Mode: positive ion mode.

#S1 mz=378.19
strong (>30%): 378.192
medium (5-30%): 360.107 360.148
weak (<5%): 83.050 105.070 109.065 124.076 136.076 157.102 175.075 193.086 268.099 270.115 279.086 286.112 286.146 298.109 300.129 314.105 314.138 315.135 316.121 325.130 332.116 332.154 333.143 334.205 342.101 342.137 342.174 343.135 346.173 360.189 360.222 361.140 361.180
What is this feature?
Low-mass fragments fit 136.076 C8H10NO+, 124.076 C7H10NO+, 109.065 C7H9O+, 105.070 C8H9+, 83.050 C5H7O+. Retention 3.2 min.

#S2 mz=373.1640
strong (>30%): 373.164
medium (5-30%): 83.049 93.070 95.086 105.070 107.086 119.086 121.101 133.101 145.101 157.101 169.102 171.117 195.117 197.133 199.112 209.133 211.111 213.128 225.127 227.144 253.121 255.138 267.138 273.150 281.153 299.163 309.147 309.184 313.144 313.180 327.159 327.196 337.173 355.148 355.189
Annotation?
Low-mass fragments fit 171.117 C13H15+, 169.102 C13H13+, 133.101 C10H13+, 121.101 C9H13+, 119.086 C9H11+, 107.086 C8H11+, 105.070 C8H9+, 95.086 C7H11+, 93.070 C7H9+, 83.049 C5H7O+. Retention 5.8 min.

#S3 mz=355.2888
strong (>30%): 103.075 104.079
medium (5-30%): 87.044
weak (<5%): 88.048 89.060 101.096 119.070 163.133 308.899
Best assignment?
Low-mass fragments fit 103.075 C5H11O2+, 87.044 C4H7O2+. Retention 9.8 min.

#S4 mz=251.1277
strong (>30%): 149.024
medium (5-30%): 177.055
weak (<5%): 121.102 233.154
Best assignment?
No confident match or formula. Retention 10.1 min.

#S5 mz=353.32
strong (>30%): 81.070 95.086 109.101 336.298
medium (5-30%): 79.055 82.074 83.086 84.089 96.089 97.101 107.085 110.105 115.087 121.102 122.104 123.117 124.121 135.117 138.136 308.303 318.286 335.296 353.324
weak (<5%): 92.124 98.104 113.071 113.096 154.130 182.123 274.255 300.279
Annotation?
Low-mass fragments fit 135.117 C10H15+, 123.117 C9H15+, 121.102 C9H13+, 115.087 C5H11N2O+, 109.101 C8H13+, 107.085 C8H11+, 97.101 C7H13+, 95.086 C7H11+, 83.086 C6H11+, 81.070 C6H9+, 79.055 C6H7+. Retention 11.0 min.

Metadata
Source given for the study: environmental samples
Instrument: Q Exactive
Preparation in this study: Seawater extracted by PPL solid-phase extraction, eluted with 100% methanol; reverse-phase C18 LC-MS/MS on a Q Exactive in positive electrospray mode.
Latitude and longitude as deposited: 34.85 N, 121.50 W
Material: seawater dissolved organic matter
Method: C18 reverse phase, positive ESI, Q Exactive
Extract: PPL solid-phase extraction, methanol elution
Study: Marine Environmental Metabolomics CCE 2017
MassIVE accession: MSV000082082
